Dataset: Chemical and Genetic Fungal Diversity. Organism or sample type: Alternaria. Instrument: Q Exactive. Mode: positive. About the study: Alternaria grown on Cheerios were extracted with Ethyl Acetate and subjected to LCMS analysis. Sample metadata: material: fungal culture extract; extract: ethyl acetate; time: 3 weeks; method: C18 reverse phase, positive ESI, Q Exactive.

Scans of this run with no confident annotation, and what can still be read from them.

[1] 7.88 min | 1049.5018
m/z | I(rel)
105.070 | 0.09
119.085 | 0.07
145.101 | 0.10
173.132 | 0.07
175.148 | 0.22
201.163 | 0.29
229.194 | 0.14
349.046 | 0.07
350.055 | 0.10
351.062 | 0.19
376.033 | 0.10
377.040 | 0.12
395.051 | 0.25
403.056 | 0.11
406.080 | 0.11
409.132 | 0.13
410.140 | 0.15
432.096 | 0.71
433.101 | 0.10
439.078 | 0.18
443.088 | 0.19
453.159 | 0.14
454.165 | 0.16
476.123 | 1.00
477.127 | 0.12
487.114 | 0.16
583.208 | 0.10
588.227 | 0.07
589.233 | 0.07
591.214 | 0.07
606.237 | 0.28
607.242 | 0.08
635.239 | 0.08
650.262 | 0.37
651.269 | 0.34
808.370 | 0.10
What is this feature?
Fragments with one fitting formula: 173.132 C13H17+, 145.101 C11H13+, 119.085 C9H11+, 105.070 C8H9+.

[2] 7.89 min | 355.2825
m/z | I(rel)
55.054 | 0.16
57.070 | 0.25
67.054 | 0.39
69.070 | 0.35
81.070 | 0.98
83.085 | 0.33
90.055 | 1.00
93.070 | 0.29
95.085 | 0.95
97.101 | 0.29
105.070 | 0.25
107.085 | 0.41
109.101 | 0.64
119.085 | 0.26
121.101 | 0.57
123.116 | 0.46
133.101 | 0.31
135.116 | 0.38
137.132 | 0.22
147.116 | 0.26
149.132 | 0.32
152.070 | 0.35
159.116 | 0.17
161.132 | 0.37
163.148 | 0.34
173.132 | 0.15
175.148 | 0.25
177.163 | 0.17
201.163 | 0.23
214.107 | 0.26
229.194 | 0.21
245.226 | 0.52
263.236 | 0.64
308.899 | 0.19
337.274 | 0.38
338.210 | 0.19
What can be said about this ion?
The ion is C21H39O4+.
Assigned peaks: 55.054 = C4H7+; 57.070 = C4H9+; 67.054 = C5H7+; 69.070 = C5H9+; 81.070 = C6H9+; 83.085 = C6H11+; 93.070 = C7H9+; 95.085 = C7H11+; 97.101 = C7H13+; 105.070 = C8H9+; 107.085 = C8H11+; 109.101 = C8H13+; 119.085 = C9H11+; 123.116 = C9H15+; 133.101 = C10H13+; 135.116 = C10H15+; 137.132 = C10H17+; 147.116 = C11H15+; 149.132 = C11H17+; 159.116 = C12H15+; 161.132 = C12H17+; 163.148 = C12H19+; 173.132 = C13H17+; 175.148 = C13H19+; 177.163 = C13H21+; 245.226 = C18H29+; 263.236 = C18H31O+ (C3H8O3 lost)

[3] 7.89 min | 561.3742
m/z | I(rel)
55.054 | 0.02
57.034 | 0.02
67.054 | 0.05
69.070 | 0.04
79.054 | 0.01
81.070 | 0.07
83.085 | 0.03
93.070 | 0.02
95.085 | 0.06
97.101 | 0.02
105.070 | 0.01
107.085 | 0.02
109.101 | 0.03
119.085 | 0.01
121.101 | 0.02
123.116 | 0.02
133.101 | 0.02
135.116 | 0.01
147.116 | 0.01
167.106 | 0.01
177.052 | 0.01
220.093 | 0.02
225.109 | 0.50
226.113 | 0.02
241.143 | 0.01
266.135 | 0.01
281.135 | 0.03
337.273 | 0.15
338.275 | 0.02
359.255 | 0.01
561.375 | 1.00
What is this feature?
Ion formula probably C31H54NaO7+.
Assigned peaks: 67.054 = C5H7+; 69.070 = C5H9+; 81.070 = C6H9+; 83.085 = C6H11+; 95.085 = C7H11+; 109.101 = C8H13+; 225.109 = C10H18NaO4+; 281.135 = C13H22NaO5+; 337.273 = C21H37O3+; 561.375 = precursor

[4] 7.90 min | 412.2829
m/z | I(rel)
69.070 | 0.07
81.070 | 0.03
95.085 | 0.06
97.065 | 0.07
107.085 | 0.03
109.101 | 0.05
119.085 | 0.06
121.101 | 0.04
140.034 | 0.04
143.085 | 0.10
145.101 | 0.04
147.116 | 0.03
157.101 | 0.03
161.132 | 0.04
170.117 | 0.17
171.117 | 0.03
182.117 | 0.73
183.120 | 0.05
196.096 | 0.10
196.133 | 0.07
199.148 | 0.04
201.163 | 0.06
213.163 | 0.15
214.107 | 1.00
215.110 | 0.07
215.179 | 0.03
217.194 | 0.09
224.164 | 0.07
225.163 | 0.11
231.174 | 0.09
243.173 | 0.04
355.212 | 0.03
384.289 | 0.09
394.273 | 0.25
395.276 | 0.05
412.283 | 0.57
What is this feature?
The ion is C26H38NO3+. Likely class: Prenol lipids.
Assigned peaks: 69.070 = C5H9+; 95.085 = C7H11+; 97.065 = C6H9O+; 109.101 = C8H13+; 119.085 = C9H11+; 143.085 = C11H11+; 161.132 = C12H17+; 170.117 = C9H16NO2+; 182.117 = C10H16NO2+; 196.096 = C10H14NO3+; 196.133 = C11H18NO2+; 199.148 = C15H19+; 201.163 = C15H21+; 213.163 = C16H21+; 217.194 = C16H25+; 224.164 = C13H22NO2+; 225.163 = C17H21+; 231.174 = C16H23O+; 243.173 = C17H23O+; 384.289 = C25H38NO2+ (CO lost); 394.273 = C26H36NO2+ (H2O lost); 412.283 = precursor

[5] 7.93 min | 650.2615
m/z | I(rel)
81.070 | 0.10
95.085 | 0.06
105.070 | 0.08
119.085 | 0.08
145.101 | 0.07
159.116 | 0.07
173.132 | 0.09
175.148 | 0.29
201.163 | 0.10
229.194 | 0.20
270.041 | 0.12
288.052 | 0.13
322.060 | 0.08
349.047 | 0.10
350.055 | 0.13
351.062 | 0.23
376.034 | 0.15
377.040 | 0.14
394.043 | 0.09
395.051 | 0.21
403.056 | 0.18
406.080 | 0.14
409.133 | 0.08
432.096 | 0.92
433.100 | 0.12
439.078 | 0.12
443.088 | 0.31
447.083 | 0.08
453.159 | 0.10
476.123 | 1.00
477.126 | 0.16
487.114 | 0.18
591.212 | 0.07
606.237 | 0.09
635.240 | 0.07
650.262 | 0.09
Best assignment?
Fragments with one fitting formula: 173.132 C13H17+, 159.116 C12H15+, 145.101 C11H13+, 119.085 C9H11+, 105.070 C8H9+, 95.085 C7H11+, 81.070 C6H9+.

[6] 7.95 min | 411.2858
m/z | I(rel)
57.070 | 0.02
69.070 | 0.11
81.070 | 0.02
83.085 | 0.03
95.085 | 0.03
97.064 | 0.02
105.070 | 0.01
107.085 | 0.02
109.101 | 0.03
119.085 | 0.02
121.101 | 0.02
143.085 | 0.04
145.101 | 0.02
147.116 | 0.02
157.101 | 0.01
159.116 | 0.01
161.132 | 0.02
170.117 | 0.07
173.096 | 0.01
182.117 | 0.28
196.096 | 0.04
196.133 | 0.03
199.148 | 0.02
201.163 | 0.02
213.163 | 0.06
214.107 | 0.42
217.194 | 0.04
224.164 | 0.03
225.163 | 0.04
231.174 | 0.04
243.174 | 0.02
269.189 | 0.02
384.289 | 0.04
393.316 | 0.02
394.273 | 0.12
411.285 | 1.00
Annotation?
Fragments with one fitting formula: 170.117 C9H16NO2+, 143.085 C11H11+, 119.085 C9H11+, 109.101 C8H13+, 97.064 C6H9O+, 95.085 C7H11+, 83.085 C6H11+, 69.070 C5H9+, 57.070 C4H9+.

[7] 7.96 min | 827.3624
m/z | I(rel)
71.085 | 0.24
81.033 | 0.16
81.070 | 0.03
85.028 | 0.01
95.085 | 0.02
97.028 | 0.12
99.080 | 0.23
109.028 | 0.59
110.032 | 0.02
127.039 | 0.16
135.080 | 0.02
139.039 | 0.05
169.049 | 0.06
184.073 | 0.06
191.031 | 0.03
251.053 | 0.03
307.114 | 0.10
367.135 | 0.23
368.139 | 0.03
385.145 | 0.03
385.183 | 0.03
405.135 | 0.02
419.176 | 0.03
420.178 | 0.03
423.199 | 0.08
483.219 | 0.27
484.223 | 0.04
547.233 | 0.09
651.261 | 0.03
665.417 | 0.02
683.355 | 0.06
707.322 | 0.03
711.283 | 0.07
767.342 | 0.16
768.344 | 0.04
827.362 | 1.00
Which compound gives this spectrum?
C38H60NaO18+; most likely C38H60O18 as [M+Na]+. No structure assigned.
Assigned peaks: 71.085 = C5H11+; 81.033 = C5H5O+; 81.070 = C6H9+; 95.085 = C7H11+; 97.028 = C5H5O2+; 99.080 = C6H11O+; 109.028 = C6H5O2+; 127.039 = C6H7O3+; 139.039 = C7H7O3+; 169.049 = C8H9O4+; 184.073 = C9H12O4+•; 191.031 = C8H8NaO4+; 307.114 = C14H20NaO6+; 367.135 = C16H24NaO8+; 385.145 = C16H26NaO9+; 385.183 = C17H30NaO8+; 423.199 = C20H32NaO8+; 483.219 = C22H36NaO10+; 547.233 = C23H40NaO13+; 651.261 = C30H44NaO14+; 707.322 = C34H52NaO14+; 711.283 = C32H48NaO16+; 767.342 = C36H56NaO16+ (C2H4O2 lost); 827.362 = precursor

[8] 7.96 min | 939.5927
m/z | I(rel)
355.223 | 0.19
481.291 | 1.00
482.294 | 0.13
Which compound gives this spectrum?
C56H84NaO10+; most likely C28H42O5 as [2M+Na]+. No structure assigned. Likely class: Prenol lipids. Another ion of the same compound would help confirm this.
Assigned peaks: 355.223 = C21H32NaO3+; 481.291 = C28H42NaO5+

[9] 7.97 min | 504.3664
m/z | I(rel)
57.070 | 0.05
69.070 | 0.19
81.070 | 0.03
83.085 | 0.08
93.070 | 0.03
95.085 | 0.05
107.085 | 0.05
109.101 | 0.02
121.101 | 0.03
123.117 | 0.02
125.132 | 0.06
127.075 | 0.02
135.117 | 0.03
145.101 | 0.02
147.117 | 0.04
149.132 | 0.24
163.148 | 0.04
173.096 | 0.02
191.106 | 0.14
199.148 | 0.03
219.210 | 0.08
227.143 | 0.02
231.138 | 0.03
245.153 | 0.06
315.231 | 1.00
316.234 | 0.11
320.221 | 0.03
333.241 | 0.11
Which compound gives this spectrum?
C30H50NO5+; most likely C30H46O5 as [M+NH4]+. No structure assigned.
Assigned peaks: 57.070 = C4H9+; 69.070 = C5H9+; 83.085 = C6H11+; 95.085 = C7H11+; 107.085 = C8H11+; 125.132 = C9H17+; 149.132 = C11H17+; 163.148 = C12H19+; 191.106 = C12H15O2+; 219.210 = C16H27+; 245.153 = C16H21O2+; 315.231 = C21H31O2+; 333.241 = C21H33O3+

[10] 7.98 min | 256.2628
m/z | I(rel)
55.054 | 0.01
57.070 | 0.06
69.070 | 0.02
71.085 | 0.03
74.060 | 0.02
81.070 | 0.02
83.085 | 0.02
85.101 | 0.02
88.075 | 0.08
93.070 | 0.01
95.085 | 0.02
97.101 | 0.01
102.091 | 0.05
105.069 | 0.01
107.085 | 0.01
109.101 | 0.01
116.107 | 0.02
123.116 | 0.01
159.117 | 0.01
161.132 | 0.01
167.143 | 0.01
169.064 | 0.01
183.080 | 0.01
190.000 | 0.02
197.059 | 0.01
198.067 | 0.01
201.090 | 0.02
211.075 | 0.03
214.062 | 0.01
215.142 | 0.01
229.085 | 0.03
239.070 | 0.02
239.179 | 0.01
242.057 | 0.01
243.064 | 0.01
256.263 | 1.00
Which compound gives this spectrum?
[M+H]+ of C16H33NO; probably Palmitamide, CCCCCCCCCCCCCCCC(N)=O or a near isomer.
Assigned peaks: 55.054 = C4H7+; 57.070 = C4H9+; 69.070 = C5H9+; 71.085 = C5H11+; 74.060 = C3H8NO+; 81.070 = C6H9+; 83.085 = C6H11+; 85.101 = C6H13+; 88.075 = C4H10NO+; 93.070 = C7H9+; 95.085 = C7H11+; 97.101 = C7H13+; 102.091 = C5H12NO+; 107.085 = C8H11+; 109.101 = C8H13+; 116.107 = C6H14NO+; 123.116 = C9H15+; 256.263 = precursor
Chance of each structure for C16H33NO [M+H]+: Palmitamide, CCCCCCCCCCCCCCCC(N)=O 26%; other 74%

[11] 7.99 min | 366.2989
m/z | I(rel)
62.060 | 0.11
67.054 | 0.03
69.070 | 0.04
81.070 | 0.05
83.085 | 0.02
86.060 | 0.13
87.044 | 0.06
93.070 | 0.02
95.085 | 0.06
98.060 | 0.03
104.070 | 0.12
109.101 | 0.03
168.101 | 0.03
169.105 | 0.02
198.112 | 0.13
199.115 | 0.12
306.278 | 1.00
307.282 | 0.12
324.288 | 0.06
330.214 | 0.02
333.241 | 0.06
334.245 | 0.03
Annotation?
C22H40NO3+; most likely C22H39NO3 as [M+H]+. No structure assigned. Likely class: Fatty Acyls.
Assigned peaks: 62.060 = C2H8NO+; 81.070 = C6H9+; 86.060 = C4H8NO+; 87.044 = C4H7O2+; 95.085 = C7H11+; 104.070 = C4H10NO2+; 198.112 = C10H16NO3+; 306.278 = C20H36NO+ (C2H4O2 lost); 324.288 = C20H38NO2+ (C2H2O lost)
Chance of each structure for C22H39NO3 [M+H]+: CCCCCC=CCC=CCCCCCCCC(=O)NCCOC(C)=O (in silico) 22%; other 78%

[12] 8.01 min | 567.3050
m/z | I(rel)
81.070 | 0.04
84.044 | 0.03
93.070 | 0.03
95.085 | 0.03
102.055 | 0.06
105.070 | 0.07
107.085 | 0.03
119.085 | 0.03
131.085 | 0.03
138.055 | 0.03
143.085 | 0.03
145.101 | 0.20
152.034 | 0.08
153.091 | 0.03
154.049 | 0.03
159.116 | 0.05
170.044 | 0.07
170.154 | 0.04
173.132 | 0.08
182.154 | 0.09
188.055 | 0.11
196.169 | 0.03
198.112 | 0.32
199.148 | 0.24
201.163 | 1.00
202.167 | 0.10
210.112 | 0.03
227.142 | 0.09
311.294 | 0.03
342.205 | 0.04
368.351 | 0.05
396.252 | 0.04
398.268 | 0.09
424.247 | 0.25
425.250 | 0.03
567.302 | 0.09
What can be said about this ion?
Ion formula probably C32H43N2O7+.
Assigned peaks: 102.055 = C4H8NO2+; 105.070 = C8H9+; 145.101 = C11H13+; 152.034 = C7H6NO3+; 159.116 = C12H15+; 170.044 = C7H8NO4+; 173.132 = C13H17+; 182.154 = C11H20NO+; 188.055 = C7H10NO5+; 198.112 = C10H16NO3+; 199.148 = C15H19+; 201.163 = C15H21+; 227.142 = C16H19O+; 396.252 = C25H34NO3+; 398.268 = C25H36NO3+; 424.247 = C26H34NO4+; 567.302 = precursor

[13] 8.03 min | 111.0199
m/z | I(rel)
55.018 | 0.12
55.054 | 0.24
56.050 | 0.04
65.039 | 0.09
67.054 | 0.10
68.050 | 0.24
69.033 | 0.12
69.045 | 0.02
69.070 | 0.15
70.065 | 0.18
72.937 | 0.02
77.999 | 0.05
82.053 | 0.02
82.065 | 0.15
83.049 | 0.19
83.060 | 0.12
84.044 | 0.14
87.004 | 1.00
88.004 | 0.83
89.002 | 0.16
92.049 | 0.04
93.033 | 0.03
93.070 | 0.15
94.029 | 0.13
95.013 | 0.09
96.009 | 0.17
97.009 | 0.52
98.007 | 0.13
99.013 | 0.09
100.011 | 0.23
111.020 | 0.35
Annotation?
Fragments with one fitting formula: 55.018 C3H3O+.

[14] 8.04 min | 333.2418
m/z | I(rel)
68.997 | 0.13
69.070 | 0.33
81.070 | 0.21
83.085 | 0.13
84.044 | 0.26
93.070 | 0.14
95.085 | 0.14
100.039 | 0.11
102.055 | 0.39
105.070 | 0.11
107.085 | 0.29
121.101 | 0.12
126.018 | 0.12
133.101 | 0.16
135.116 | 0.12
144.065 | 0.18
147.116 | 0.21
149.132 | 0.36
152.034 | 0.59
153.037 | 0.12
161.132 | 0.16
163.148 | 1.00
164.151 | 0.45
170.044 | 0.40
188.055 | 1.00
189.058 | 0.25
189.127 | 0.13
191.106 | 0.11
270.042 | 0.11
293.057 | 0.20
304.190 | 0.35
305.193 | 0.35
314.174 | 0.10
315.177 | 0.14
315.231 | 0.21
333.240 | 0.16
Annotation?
The ion is C21H33O3+. This scan alone may not settle the call.

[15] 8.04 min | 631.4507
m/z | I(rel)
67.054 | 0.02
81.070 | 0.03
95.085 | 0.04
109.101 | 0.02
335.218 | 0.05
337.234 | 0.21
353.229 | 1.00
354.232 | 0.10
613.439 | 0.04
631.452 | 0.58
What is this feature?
Ion formula probably C36H64NaO7+. This scan alone may not settle the call.
Assigned peaks: 335.218 = C18H32NaO4+; 337.234 = C18H34NaO4+; 353.229 = C18H34NaO5+; 631.452 = precursor

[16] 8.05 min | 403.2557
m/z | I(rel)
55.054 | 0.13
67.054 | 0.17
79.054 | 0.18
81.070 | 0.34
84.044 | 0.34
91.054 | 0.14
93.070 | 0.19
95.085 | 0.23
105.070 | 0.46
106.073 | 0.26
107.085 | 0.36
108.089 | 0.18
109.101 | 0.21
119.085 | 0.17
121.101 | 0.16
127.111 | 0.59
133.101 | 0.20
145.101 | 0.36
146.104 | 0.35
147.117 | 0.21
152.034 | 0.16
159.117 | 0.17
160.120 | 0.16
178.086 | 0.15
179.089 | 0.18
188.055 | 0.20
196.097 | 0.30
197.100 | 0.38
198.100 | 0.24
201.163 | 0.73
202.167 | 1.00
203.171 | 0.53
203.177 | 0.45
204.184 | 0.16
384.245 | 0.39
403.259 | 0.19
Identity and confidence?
Fragments with one fitting formula: 159.117 C12H15+, 147.117 C11H15+, 145.101 C11H13+, 133.101 C10H13+, 127.111 C8H15O+, 119.085 C9H11+, 109.101 C8H13+, 107.085 C8H11+, 105.070 C8H9+, 95.085 C7H11+, 93.070 C7H9+, 91.054 C7H7+, 84.044 C4H6NO+, 81.070 C6H9+, 79.054 C6H7+, 67.054 C5H7+, 55.054 C4H7+.
